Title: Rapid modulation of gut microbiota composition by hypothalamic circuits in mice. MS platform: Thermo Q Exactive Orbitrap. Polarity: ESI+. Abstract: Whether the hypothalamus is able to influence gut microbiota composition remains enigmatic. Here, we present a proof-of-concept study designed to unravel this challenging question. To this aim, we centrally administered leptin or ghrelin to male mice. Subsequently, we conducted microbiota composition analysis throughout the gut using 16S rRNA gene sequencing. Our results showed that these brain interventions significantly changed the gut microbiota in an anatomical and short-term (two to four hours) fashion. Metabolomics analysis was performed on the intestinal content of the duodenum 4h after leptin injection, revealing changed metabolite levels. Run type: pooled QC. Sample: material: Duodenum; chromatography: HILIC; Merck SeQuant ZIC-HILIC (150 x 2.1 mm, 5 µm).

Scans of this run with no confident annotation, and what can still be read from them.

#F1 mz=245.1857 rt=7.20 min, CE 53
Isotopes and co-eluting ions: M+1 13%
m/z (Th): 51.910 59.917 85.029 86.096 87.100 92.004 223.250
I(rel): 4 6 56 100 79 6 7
ann: - - [C4H5O2+] [C5H12N+] - - -
Result: Ion C12H25N2O3+, likely [M+H]+ of C12H24N2O3; structure open. Class: Carboxylic acids and derivatives. A better scan would help confirm this. Confidence 0.71.
Structure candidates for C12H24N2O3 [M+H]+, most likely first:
- Leucylleucine, CC(C)CC(N)C(=O)NC(CC(C)C)C(=O)O 25%
- 2-[[(2S)-2-amino-4-methylpentanoyl]amino]hexanoic acid, CCCCC(NC(=O)C(N)CC(C)C)C(=O)O 3%
- H-Leu-Ile-OH, CCC(C)C(NC(=O)C(N)CC(C)C)C(=O)O 3%
- none of these 69%

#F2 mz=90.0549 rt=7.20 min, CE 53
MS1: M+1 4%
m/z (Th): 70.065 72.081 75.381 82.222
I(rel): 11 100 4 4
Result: The ion is C3H8NO2+. Some main peaks are unassigned, so the spectrum may be mixed.

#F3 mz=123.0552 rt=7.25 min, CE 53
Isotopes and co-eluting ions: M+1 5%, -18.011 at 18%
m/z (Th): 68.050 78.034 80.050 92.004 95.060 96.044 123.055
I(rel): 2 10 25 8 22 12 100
ann: [C4H6N+ (loss of C2HNO)] [C5H4N+ (loss of CH3NO)] [C5H6N+ (loss of HNCO)] - [C5H7N2+ (loss of CO)] [C5H6NO+ (loss of HCN)] [precursor]
Result: [M+H]+ of C6H6N2O; probably Nicotinamide, NC(=O)c1cccnc1 or a near isomer. Class: Pyridines and derivatives. Confidence 0.74.
Structure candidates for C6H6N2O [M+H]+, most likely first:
- Nicotinamide, NC(=O)c1cccnc1 43%
- none of these 57%

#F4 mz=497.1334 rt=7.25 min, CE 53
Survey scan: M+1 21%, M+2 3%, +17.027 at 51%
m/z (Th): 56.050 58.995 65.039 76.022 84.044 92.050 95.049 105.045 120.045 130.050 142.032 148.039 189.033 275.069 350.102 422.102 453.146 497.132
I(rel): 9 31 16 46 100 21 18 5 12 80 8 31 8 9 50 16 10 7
ann: [C3H6N+] [C2H3S+] [C5H5+] [C2H6NS+] [C4H6NO+] [C6H6N+] [C6H7O+] [C6H5N2+] [C7H6NO+] [C5H8NO3+] [C6H8NOS+] [C8H6NO2+] - [C10H15N2O5S+] [C12H20N3O7S+] [C18H20N3O7S+ (loss of C2H5NO2)] - [precursor]
Result: Ion C20H25N4O9S+, likely [M+H]+ of C20H24N4O9S; structure open. Confidence 0.78.

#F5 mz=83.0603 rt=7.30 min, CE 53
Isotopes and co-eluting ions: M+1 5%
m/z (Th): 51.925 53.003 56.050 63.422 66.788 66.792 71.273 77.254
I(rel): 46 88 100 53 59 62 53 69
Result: Ion C4H7N2+, likely [M+H]+ of C4H6N2; structure open. Some main peaks are unassigned, so the spectrum may be mixed.

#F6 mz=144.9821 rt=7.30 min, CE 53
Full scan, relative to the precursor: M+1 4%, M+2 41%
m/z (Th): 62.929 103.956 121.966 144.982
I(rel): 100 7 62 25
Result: Likely inorganic or metal-containing ion. Confidence 0.80.

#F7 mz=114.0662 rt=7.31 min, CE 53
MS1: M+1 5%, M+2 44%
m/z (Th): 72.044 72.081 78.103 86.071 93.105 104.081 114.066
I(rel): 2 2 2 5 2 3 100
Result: The ion is C4H8N3O+.

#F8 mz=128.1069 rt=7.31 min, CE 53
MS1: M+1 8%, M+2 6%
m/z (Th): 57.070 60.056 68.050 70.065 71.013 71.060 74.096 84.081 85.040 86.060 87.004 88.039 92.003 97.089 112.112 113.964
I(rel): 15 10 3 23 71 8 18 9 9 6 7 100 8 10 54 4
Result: The ion is C7H14NO+. Some main peaks are unassigned, so the spectrum may be mixed.

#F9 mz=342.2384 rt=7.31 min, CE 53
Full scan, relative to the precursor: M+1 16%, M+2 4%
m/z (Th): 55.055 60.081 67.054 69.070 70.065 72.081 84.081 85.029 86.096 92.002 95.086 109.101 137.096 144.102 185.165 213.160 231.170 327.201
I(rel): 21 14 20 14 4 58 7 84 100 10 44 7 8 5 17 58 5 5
ann: [C4H7+] [C3H10N+] [C5H7+] [C5H9+] [C4H8N+] [C4H10N+] [C5H10N+] [C4H5O2+] [C5H12N+] - [C7H11+] [C8H13+] [C9H13O+] [C7H14NO2+] [C10H21N2O+] [C11H21N2O2+] [C11H23N2O3+] -
Result: Tentatively diprotin A, CCC(C)C(N)C(=O)N1CCCC1C(=O)NC(C(=O)O)C(C)CC or a related isomer (C17H31N3O4, [M+H]+). A better scan would help confirm this. Confidence 0.57.
Structure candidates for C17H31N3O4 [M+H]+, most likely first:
- diprotin A, CCC(C)C(N)C(=O)N1CCCC1C(=O)NC(C(=O)O)C(C)CC 57%
- Ile-Pro-Leu, CCC(C)C(N)C(=O)N1CCCC1C(=O)NC(CC(C)C)C(=O)O 4%
- Leu-Pro-Ile, CCC(C)C(NC(=O)C1CCCN1C(=O)C(N)CC(C)C)C(=O)O 3%
- none of these 36%

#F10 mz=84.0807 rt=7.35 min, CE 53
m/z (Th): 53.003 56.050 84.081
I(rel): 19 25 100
ann: - [C3H6N+ (loss of C2H4)] [precursor]
Result: The ion is C5H10N+. A better scan would help confirm this. Confidence 0.98. The spectrum may be mixed.
Structure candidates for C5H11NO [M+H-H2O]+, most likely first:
- Isovaleramide, CC(C)CC(N)=O 18%
- N-Butylformamide, CCCCNC=O 4%
- none of these 78%

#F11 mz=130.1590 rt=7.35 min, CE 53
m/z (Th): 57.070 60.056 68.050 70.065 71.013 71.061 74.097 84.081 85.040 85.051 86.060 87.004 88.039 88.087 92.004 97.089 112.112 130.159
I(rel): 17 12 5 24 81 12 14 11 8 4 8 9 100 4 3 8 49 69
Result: The ion is C8H20N+. Some main peaks are unassigned, so the spectrum may be mixed. The spectrum may be mixed.

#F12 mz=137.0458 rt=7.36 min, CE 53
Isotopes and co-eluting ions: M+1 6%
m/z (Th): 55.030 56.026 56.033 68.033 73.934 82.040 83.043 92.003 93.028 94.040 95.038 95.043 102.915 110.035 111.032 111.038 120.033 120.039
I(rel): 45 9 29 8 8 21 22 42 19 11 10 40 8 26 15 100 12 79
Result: Ion C5H5N4O+, likely [M+H]+ of C5H4N4O; structure open. Some main peaks are unassigned, so the spectrum may be mixed.

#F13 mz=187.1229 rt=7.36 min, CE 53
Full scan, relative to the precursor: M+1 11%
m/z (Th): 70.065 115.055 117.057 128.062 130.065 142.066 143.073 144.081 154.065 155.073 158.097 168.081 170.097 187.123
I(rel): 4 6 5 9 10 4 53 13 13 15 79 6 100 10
ann: - [C9H7+ (loss of C3H8N2)] - - [C9H8N+ (loss of C3H7N)] - [C10H9N+•] [C10H10N+ (loss of C2H5N)] - [C11H9N+•] [C11H12N+ (loss of CH3N)] - [C12H12N+ (loss of NH3)] [precursor]
Result: [M+H]+ of C12H14N2; best candidate, uncertain: Tetrahydroharman, CC1NCCc2c1[nH]c1ccccc21. Confidence 0.62.
Structure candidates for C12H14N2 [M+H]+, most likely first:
- Tetrahydroharman, CC1NCCc2c1[nH]c1ccccc21 62%
- 1-methyl-2,3,4,5-tetrahydro-1H-pyrido[4,3-b]indole, CC1NCCc2[nH]c3ccccc3c21 6%
- none of these 32%

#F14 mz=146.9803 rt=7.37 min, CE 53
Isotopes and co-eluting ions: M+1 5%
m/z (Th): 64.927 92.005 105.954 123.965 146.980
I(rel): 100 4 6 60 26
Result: Likely inorganic or metal-containing ion. Confidence 0.80.

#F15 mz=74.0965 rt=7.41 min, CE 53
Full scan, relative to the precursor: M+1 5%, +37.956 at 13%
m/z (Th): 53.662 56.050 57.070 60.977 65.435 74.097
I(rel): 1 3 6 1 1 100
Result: The ion is C4H12N+.

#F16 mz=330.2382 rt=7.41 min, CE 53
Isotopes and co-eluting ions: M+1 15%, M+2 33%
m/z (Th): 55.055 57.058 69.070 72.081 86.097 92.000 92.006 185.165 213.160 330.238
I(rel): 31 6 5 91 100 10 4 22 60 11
ann: [C4H7+] - [C5H9+] [C4H10N+] [C5H12N+] [C4N2O+•] - [C10H21N2O+] [C11H21N2O2+] [precursor]
Result: Tentatively Val-Val-Ile, CCC(C)C(NC(=O)C(NC(=O)C(N)C(C)C)C(C)C)C(=O)O or a related isomer (C16H31N3O4, [M+H]+). Confidence 0.52.
Structure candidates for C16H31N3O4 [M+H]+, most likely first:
- Val-Val-Ile, CCC(C)C(NC(=O)C(NC(=O)C(N)C(C)C)C(C)C)C(=O)O 21%
- Val-Ile-Val, CCC(C)C(NC(=O)C(N)C(C)C)C(=O)NC(C(=O)O)C(C)C 13%
- none of these 66%

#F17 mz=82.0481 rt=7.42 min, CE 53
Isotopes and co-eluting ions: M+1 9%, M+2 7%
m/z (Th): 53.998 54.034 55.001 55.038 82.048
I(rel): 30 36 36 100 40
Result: The ion is C4H5N2+. The selected precursor is its M+1 isotope peak.

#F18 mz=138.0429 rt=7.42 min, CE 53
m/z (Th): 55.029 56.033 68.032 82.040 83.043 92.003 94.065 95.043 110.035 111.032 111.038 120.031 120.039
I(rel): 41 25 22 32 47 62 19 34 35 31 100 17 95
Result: Losses from the precursor: HCN to 111.032. Low-mass fragments fit 110.035 C4H4N3O+, 82.040 C3H4N3+, 55.029 C2H3N2+. The spectrum may be mixed.

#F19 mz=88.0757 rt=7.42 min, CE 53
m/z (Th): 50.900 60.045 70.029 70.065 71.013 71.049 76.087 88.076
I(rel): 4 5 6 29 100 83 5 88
ann: - [C2H6NO+ (loss of C2H4)] - [C4H8N+ (loss of H2O)] - [C4H7O+ (loss of NH3)] - [precursor]
Result: Ion C4H10NO+, likely [M+H]+ of C4H9NO; structure open. Confidence 0.84. The spectrum may be mixed.

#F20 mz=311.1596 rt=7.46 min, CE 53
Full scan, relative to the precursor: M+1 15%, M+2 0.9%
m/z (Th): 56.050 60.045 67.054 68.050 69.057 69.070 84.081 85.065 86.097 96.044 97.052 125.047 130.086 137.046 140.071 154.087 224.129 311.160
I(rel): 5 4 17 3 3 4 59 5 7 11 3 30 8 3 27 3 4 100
ann: [C3H6N+] [C2H6NO+] [C5H7+] [C4H6N+] - [C5H9+] [C5H10N+] [C5H9O+] [C5H12N+] [C5H6NO+] - [C6H7NO2+•] [C6H12NO2+] - [C7H10NO2+] [C8H12NO2+] [C12H18NO3+ (loss of C3H5NO2)] [precursor]
Result: Ion C15H23N2O5+, likely [M+H]+ of C15H22N2O5; structure open. Class: Carboxylic acids and derivatives. A better scan would help confirm this. Confidence 0.85.

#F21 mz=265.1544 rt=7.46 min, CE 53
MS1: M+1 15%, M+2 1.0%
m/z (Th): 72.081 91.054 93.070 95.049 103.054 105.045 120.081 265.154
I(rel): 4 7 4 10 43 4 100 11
ann: [C4H10N+] [C7H7+] - [C6H7O+] [C8H7+] - [C8H10N+] [precursor]
Result: [M+H]+ of C14H20N2O3; probably Phenylalanylvaline, CC(C)C(NC(=O)C(N)Cc1ccccc1)C(=O)O or a near isomer. Class: Carboxylic acids and derivatives. Confidence 0.77.
Structure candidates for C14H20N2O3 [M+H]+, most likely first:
- Phenylalanylvaline, CC(C)C(NC(=O)C(N)Cc1ccccc1)C(=O)O 77%
- none of these 23%

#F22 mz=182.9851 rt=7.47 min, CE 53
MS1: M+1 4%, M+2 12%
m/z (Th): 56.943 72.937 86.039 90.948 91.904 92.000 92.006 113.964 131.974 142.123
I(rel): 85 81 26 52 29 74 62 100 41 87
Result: Likely inorganic or metal-containing ion. Confidence 0.80.

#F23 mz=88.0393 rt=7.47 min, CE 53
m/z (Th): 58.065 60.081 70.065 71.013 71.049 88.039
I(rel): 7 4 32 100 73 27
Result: The ion is C3H6NO2+. A better scan would help confirm this. The spectrum may be mixed.

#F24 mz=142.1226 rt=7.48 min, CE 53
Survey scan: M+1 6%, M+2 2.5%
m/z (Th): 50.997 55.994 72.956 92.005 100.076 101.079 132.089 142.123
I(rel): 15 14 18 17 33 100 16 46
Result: The ion is C8H16NO+. A better scan would help confirm this. Some main peaks are unassigned, so the spectrum may be mixed.

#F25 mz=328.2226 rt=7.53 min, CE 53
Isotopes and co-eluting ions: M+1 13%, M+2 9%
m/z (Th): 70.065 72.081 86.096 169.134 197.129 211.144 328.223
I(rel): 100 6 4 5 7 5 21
ann: [C4H8N+] [C4H10N+] [C5H12N+] [C9H17N2O+] [C10H17N2O2+] [C11H19N2O2+] [precursor]
Result: Tentatively CCC(C)C(NC(=O)C1CCCN1C(=O)C(N)C(C)C)C(=O)O or a related isomer (C16H29N3O4, [M+H]+). Confidence 0.52.
Structure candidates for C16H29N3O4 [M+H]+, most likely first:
- Ile-Pro-Val, CCC(C)C(N)C(=O)N1CCCC1C(=O)NC(C(=O)O)C(C)C 28%
- Leu-Pro-Val, CC(C)CC(N)C(=O)N1CCCC1C(=O)NC(C(=O)O)C(C)C 10%
- CCC(C)C(NC(=O)C1CCCN1C(=O)C(N)C(C)C)C(=O)O 3%
- none of these 59%
